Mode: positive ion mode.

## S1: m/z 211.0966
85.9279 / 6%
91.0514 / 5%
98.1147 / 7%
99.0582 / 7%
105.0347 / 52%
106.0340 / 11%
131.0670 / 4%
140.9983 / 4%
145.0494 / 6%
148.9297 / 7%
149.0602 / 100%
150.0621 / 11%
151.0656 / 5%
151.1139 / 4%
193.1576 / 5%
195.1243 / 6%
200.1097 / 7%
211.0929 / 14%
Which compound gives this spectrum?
[M+H]+ of C11H14O4; best candidate, uncertain: 2-(2-Hydroxyethoxy)ethyl benzoate, O=C(OCCOCCO)c1ccccc1. A better scan would help confirm this. Estimated probability 0.68. Retention time: 3.3 min.
Chance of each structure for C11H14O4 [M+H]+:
- 2-(2-Hydroxyethoxy)ethyl benzoate, O=C(OCCOCCO)c1ccccc1: 0.68
- not listed: 0.32

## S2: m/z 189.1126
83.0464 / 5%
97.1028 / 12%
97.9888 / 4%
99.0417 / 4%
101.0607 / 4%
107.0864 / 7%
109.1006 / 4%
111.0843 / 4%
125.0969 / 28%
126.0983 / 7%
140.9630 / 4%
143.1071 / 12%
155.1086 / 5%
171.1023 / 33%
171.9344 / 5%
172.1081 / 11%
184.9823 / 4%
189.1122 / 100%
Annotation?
Losses from the precursor: H2O to 171.1023, CH2O2 to 143.1071, CH2O2 + H2O to 125.0969. Fragment formulas: 171.1023 C9H15O3+, 143.1071 C8H15O2+, 125.0969 C8H13O+, 109.1006 C8H13+, 107.0864 C8H11+. C9H17O4+; most likely C9H16O4 as [M+H]+. No structure assigned. Estimated probability 0.75. Retention time: 3.2 min.
Chance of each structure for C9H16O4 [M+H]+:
- Azelaic acid, O=C(O)CCCCCCCC(=O)O: 0.10
- not listed: 0.90

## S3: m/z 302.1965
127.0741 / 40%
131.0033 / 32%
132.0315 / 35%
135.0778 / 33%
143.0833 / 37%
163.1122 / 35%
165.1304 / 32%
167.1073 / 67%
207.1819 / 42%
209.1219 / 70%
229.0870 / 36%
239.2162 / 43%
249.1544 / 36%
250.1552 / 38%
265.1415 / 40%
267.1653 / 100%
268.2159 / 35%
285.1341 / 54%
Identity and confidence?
Best ion formula, uncertain: C15H28NO5+. Some main peaks are unassigned, so the spectrum may be mixed. Retention time: 3.3 min.

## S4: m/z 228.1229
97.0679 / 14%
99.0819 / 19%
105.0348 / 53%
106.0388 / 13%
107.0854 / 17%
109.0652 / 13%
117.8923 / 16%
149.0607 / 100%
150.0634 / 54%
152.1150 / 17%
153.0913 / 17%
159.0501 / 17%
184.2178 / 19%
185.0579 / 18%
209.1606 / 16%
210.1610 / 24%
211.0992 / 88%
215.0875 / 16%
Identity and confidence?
Losses from the precursor: C2H5NO2 to 153.0913. Best ion formula, uncertain: C11H18NO4+. Retention time: 3.3 min.

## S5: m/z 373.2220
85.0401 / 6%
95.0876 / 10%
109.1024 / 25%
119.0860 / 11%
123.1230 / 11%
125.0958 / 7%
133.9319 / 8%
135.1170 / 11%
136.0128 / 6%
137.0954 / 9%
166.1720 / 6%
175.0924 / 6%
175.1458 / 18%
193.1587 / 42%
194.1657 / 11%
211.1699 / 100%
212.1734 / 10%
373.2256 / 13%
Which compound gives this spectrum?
Losses from the precursor: C6H10O5 to 211.1699, C6H12O6 to 193.1587. The ion is C19H33O7+. A better scan would help confirm this. Estimated probability 0.97. Retention time: 3.2 min.

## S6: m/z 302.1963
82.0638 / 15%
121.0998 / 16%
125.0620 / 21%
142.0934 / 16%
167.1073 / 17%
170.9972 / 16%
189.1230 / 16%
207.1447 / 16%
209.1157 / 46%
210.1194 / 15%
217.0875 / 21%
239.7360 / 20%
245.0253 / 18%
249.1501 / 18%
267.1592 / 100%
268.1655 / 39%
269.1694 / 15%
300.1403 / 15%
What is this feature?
Losses from the precursor: H2O + NH3 to 267.1592. Best ion formula, uncertain: C15H28NO5+. Some main peaks are unassigned, so the spectrum may be mixed. Retention time: 3.2 min.

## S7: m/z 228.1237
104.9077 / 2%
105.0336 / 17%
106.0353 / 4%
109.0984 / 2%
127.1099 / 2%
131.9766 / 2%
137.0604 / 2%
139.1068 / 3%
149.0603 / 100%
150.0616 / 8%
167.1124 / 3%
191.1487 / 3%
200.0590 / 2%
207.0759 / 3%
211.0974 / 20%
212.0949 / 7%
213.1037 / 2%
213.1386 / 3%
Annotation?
Losses from the precursor: NH3 to 211.0974. Likely 2-(2-Hydroxyethoxy)ethyl benzoate, O=C(OCCOCCO)c1ccccc1 (C11H14O4, [M+NH4]+). A better scan would help confirm this. Estimated probability 0.71. Retention time: 3.4 min.
Chance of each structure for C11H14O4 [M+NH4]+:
- 2-(2-Hydroxyethoxy)ethyl benzoate, O=C(OCCOCCO)c1ccccc1: 0.71
- not listed: 0.29

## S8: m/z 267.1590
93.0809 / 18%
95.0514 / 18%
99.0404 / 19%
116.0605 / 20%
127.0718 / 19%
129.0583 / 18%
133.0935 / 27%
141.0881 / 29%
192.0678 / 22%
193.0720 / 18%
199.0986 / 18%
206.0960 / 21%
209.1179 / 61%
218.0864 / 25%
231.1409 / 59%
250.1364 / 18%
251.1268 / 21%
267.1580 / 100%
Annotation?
Best ion formula, uncertain: C15H23O4+. Some main peaks are unassigned, so the spectrum may be mixed. Retention time: 3.2 min.

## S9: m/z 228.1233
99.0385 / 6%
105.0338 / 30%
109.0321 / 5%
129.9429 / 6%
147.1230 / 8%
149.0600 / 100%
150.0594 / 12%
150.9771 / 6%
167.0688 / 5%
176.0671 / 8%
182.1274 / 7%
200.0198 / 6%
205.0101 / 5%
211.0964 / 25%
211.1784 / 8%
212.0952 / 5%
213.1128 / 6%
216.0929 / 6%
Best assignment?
Losses from the precursor: NH3 to 211.0964. Likely 2-(2-Hydroxyethoxy)ethyl benzoate, O=C(OCCOCCO)c1ccccc1 (C11H14O4, [M+NH4]+). A better scan would help confirm this. Estimated probability 0.71. Retention time: 3.3 min.
Chance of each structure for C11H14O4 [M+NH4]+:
- 2-(2-Hydroxyethoxy)ethyl benzoate, O=C(OCCOCCO)c1ccccc1: 0.71
- not listed: 0.29

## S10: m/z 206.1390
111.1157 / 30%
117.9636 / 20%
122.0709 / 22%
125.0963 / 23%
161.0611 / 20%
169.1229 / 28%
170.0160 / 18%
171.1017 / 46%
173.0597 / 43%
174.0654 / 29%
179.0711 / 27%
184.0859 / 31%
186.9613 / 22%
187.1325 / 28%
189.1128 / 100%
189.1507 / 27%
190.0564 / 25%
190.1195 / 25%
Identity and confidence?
Losses from the precursor: NH3 to 189.1128, H2O + NH3 to 171.1017. Fragment formulas: 189.1128 C9H17O4+, 171.1017 C9H15O3+, 125.0963 C8H13O+. The ion is C9H20NO4+. Retention time: 3.1 min.

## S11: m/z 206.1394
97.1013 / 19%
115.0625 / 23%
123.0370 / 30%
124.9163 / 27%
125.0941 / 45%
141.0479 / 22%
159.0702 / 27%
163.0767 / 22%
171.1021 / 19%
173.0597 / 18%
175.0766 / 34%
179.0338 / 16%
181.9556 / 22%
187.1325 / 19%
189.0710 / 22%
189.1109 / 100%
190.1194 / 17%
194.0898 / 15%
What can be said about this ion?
Losses from the precursor: H2O + NH3 to 171.1021. The ion is C9H20NO4+. A better scan would help confirm this. Some main peaks are unassigned, so the spectrum may be mixed. Retention time: 3.1 min.

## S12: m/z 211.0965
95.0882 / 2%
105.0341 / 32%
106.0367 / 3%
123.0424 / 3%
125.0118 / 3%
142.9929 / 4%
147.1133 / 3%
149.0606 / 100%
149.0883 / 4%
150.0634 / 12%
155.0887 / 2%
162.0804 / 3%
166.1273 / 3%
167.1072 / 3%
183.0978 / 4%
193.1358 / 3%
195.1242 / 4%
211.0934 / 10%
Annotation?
[M+H]+ of C11H14O4; best candidate, uncertain: 2-(2-Hydroxyethoxy)ethyl benzoate, O=C(OCCOCCO)c1ccccc1. A better scan would help confirm this. Estimated probability 0.68. Retention time: 3.3 min.
Chance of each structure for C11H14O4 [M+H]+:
- 2-(2-Hydroxyethoxy)ethyl benzoate, O=C(OCCOCCO)c1ccccc1: 0.68
- not listed: 0.32

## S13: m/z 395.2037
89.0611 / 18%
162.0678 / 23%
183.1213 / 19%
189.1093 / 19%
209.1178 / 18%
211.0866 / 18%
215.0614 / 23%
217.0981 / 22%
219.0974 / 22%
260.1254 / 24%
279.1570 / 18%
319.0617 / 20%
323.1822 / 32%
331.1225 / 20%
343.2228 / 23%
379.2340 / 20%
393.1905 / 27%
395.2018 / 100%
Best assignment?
The ion is C19H32NaO7+. This ion alone may not settle the call. Retention time: 3.2 min.

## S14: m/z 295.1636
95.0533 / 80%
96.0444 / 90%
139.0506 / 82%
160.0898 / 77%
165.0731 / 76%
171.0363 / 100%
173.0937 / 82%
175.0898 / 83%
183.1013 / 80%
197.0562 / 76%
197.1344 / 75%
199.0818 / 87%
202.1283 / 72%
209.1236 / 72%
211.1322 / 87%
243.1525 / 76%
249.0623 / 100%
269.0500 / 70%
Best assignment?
Small ions: 96.0444 C5H6NO+. Retention time: 3.2 min.

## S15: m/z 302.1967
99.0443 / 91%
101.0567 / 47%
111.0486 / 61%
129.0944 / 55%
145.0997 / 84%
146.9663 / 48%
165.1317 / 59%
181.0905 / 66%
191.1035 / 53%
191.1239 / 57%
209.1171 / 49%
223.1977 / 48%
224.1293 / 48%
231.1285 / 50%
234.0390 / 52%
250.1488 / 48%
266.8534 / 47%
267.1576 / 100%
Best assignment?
Peaks explained: 209.1171 C12H17O3+, 99.0443 C5H7O2+. The ion is C15H28NO5+. Some main peaks are unassigned, so the spectrum may be mixed. Retention time: 3.3 min.

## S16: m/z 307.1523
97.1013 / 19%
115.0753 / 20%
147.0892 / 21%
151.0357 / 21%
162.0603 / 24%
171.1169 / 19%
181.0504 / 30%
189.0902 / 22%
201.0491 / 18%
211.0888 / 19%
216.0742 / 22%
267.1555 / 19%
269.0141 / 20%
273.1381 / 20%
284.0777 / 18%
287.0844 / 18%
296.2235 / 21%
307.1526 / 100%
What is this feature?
Main product ions: 189.0902 C12H13O2+, 181.0504 C9H9O4+, 171.1169 C13H15+, 151.0357 C6H8NaO3+, 115.0753 C6H11O2+, 97.1013 C7H13+. Best ion formula, uncertain: C15H24NaO5+. Retention time: 3.3 min.

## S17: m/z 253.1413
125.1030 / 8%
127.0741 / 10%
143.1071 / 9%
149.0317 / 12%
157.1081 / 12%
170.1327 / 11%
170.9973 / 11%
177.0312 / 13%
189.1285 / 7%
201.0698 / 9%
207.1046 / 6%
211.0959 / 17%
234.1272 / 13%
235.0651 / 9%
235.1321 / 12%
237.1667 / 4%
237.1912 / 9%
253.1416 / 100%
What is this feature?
The ion at 127.0741 would be the monomer if this is a proton-bound dimer. Small ions: 157.1081 C6H13N4O+, 143.1071 C8H15O2+. Retention time: 3.2 min.

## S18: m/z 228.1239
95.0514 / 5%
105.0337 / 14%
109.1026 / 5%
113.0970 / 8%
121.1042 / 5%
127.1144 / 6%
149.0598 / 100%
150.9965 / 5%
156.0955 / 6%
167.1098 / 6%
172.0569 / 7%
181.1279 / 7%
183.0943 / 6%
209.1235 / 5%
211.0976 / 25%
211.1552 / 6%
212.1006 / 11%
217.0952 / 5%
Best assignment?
Losses from the precursor: NH3 to 211.0976. Likely 2-(2-Hydroxyethoxy)ethyl benzoate, O=C(OCCOCCO)c1ccccc1 (C11H14O4, [M+NH4]+). A better scan would help confirm this. Estimated probability 0.71. Retention time: 3.3 min.
Chance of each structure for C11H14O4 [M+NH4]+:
- 2-(2-Hydroxyethoxy)ethyl benzoate, O=C(OCCOCCO)c1ccccc1: 0.71
- not listed: 0.29

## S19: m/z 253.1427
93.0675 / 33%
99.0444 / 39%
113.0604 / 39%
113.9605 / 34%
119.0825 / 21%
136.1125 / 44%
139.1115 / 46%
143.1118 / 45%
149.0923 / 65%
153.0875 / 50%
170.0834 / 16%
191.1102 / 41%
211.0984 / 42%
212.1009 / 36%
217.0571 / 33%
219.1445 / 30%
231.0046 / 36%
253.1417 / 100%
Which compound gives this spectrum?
Small ions: 139.1115 C9H15O+, 136.1125 C9H14N+, 99.0444 C5H7O2+. Retention time: 3.2 min.

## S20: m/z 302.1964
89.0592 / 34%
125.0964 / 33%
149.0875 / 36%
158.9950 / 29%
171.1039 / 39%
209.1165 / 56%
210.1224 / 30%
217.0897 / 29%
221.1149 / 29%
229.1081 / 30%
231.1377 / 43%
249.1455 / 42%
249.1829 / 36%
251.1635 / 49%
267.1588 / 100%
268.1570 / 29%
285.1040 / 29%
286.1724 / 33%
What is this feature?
Losses from the precursor: H2O + NH3 to 267.1588. Peaks explained: 267.1588 C15H23O4+, 231.1377 C15H19O2+, 209.1165 C12H17O3+, 125.0964 C8H13O+, 89.0592 C4H9O2+. Best ion formula, uncertain: C15H28NO5+. Some main peaks are unassigned, so the spectrum may be mixed. Retention time: 3.2 min.

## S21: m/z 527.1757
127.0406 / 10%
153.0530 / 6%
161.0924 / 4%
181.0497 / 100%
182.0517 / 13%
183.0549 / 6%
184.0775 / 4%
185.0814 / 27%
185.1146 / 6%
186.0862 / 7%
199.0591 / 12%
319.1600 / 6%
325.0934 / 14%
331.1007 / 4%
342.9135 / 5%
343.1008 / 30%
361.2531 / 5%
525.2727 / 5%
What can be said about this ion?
Peaks explained: 343.1008 C15H19O9+, 181.0497 C9H9O4+. C24H31O13+; most likely C24H30O13 as [M+H]+. No structure assigned. Estimated probability 0.83. Retention time: 3.4 min.
Chance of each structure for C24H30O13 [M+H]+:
- COc1cc(C(=O)OCC2OC(Oc3cc(OC)c(OC)c(OC)c3)C(O)C(O)C2O)cc(OC)c1O: 0.20
- COc1cc(OC)c(OC2OC(COC(=O)c3cc(OC)c(O)c(OC)c3)C(O)C(O)C2O)c(OC)c1 (in silico): 0.03
- not listed: 0.77

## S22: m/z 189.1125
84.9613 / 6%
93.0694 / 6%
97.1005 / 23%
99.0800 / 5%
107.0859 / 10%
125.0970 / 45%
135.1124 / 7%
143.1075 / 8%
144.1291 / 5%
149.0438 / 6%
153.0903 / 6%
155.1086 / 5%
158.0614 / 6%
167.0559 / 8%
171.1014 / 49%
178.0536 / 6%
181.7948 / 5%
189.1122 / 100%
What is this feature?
Losses from the precursor: H2O to 171.1014, 2 H2O to 153.0903, CH2O2 to 143.1075, CH2O2 + H2O to 125.0970. C9H17O4+; most likely C9H16O4 as [M+H]+. No structure assigned. A better scan would help confirm this. Estimated probability 0.91. Retention time: 3.1 min.
Chance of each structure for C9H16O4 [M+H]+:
- Azelaic acid, O=C(O)CCCCCCCC(=O)O: 0.36
- not listed: 0.64

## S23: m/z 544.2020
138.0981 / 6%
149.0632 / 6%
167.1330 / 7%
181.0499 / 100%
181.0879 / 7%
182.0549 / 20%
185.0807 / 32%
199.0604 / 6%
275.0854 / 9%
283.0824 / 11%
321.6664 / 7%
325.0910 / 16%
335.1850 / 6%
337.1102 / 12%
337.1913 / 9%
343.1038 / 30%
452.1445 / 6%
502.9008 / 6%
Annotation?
Fragments: 343.1038 C15H19O9+, 185.0807 C9H13O4+, 181.0499 C9H9O4+. C24H34NO13+; most likely C24H30O13 as [M+NH4]+. No structure assigned. Estimated probability 0.81. Retention time: 3.4 min.
Chance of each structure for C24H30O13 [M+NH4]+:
- COc1cc(C(=O)OCC2OC(Oc3cc(OC)c(OC)c(OC)c3)C(O)C(O)C2O)cc(OC)c1O: 0.19
- not listed: 0.81

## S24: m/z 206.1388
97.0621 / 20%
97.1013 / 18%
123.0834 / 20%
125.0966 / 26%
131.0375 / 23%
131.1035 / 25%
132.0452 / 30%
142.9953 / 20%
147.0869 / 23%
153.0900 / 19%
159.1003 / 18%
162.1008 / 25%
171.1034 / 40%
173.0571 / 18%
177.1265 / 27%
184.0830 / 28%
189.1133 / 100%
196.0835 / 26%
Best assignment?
Best ion formula, uncertain: C9H20NO4+. Some main peaks are unassigned, so the spectrum may be mixed. Retention time: 3.2 min.

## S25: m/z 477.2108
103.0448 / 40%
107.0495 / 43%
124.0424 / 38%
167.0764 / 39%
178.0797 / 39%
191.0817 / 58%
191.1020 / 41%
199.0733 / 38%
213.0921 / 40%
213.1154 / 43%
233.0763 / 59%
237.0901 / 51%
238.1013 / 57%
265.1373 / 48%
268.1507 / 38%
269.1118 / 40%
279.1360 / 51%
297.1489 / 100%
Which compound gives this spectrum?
Best ion formula, uncertain: C25H33O9+. A better scan would help confirm this. Some main peaks are unassigned, so the spectrum may be mixed. Retention time: 3.3 min.

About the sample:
Species: Homo sapiens
MS platform: maXis
Run details: clinical group: healthy; extract: ethanol-water (1:1); method: C18 reverse phase, ESI positive, maXis; material: skin swab
Data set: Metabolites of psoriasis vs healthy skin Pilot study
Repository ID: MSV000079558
